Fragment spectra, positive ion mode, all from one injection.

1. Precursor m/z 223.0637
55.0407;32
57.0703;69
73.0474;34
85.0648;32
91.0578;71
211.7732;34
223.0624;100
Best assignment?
Reads as metal adduct ion. This scan alone may not settle the call. Eluted at 343 s.

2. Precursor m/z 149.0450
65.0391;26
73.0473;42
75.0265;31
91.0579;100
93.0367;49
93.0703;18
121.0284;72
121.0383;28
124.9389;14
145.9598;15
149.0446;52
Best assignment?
No confident match or formula. Eluted at 344 s.

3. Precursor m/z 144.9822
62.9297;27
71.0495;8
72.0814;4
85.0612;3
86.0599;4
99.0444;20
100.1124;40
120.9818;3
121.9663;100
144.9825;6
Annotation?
Reads as inorganic or metal-containing ion. Eluted at 347 s.

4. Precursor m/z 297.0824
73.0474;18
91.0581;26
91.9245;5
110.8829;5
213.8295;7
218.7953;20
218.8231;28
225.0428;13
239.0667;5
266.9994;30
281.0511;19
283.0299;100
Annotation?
Probably not a sample metabolite as such: iron adduct ion, FeC10H25O4S+. Eluted at 350 s.

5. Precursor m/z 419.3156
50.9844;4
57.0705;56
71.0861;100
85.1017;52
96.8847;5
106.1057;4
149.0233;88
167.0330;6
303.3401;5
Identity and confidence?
Fragments: 149.0233 C8H5O3+, 85.1017 C6H13+, 71.0861 C5H11+, 57.0705 C4H9+. Likely formula C26H42O4 ([M+H]+, ion C26H43O4+). Likely class: Benzene and substituted derivatives. Eluted at 355 s.
Ranked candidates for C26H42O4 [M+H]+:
Diisononyl phthalate, CC(C)CCCCCCOC(=O)c1ccccc1C(=O)OCCCCCCC(C)C: 0.30
Bis(3,5,5-trimethylhexyl) phthalate, CC(CCOC(=O)c1ccccc1C(=O)OCCC(C)CC(C)(C)C)CC(C)(C)C: 0.05
bis(2,4-dimethylheptyl) benzene-1,2-dicarboxylate, CCCC(C)CC(C)COC(=O)c1ccccc1C(=O)OCC(C)CC(C)CCC: 0.03
something else: 0.62

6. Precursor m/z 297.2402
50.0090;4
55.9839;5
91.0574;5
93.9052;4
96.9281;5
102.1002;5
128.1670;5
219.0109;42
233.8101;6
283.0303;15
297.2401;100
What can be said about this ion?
Reads as siloxane background ion. This scan alone may not settle the call. Eluted at 357 s.

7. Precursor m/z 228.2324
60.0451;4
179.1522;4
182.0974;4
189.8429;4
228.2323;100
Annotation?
Best ion formula, uncertain: C14H30NO+. Eluted at 357 s.

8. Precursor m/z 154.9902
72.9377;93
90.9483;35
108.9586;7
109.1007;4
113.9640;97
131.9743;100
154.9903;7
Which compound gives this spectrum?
Reads as inorganic or metal-containing ion. Eluted at 362 s.

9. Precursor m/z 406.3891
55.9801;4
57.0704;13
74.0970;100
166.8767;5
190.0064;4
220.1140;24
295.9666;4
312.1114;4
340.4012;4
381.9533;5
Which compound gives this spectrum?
Fragment formulas: 74.0970 C4H12N+, 57.0704 C4H9+. Best ion formula, uncertain: C23H52NO4+. Eluted at 363 s.

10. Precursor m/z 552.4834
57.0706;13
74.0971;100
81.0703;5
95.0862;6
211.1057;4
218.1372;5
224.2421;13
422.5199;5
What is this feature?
Best ion formula, uncertain: C30H66NO7+. The call may need more than this one scan. Eluted at 367 s.

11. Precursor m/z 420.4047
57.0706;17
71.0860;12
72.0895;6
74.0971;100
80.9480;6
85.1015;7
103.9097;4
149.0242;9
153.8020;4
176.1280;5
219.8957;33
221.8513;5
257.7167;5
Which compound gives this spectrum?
Small ions: 85.1015 C6H13+, 74.0971 C4H12N+, 71.0860 C5H11+. Eluted at 369 s.

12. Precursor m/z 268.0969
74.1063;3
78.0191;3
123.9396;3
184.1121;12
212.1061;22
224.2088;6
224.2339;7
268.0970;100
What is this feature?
Main product ions: 184.1121 C13H14N+, 78.0191 CH4NO3+. Best ion formula, uncertain: C16H14NO3+. Possibly formed in the source. Eluted at 373 s.

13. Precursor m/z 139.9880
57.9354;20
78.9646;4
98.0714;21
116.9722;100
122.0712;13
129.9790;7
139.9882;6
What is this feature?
Reads as inorganic or metal-containing ion. Eluted at 380 s.

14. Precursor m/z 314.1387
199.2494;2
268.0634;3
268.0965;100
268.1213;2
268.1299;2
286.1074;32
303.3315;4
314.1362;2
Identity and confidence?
Losses from the precursor: C2H4 to 286.1074, C2H6O to 268.0965. Tentatively Coumarin 314, CCOC(=O)c1cc2cc3c4c(c2oc1=O)CCCN4CCC3 (C18H19NO4, [M+H]+). Eluted at 384 s.
Ranked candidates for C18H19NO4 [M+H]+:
Coumarin 314, CCOC(=O)c1cc2cc3c4c(c2oc1=O)CCCN4CCC3: 0.65
something else: 0.35

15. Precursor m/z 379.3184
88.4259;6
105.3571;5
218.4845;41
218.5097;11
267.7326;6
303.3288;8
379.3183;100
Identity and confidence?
Best ion formula, uncertain: C22H44NaO3+. This scan alone may not settle the call. Eluted at 386 s.

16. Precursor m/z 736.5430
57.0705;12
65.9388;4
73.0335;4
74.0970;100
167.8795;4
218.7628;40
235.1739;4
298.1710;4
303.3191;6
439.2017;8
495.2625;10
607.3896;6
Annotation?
Best ion formula, uncertain: C51H71NNaO+. This scan alone may not settle the call. Eluted at 394 s.

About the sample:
Instrument: Q Exactive HF
Sample metadata: run type: pooled QC; method: C18 LC-MS positive mode, Q Exactive HF, DDA
Data set: Botrytis-Bacillus - Interaction
Tags: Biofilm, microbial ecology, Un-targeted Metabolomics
